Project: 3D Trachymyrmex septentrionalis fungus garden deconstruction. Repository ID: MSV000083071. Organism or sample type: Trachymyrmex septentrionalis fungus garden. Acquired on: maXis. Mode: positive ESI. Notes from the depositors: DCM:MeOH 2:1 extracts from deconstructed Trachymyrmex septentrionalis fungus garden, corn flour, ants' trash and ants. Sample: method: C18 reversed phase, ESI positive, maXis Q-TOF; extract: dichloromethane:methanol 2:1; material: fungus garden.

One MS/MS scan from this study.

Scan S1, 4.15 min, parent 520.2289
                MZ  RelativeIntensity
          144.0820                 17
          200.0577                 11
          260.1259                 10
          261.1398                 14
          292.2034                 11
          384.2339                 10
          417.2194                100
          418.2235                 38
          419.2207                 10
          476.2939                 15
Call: By mass alone: 144.0820 C10H10N+. Formula: undetermined. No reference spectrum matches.
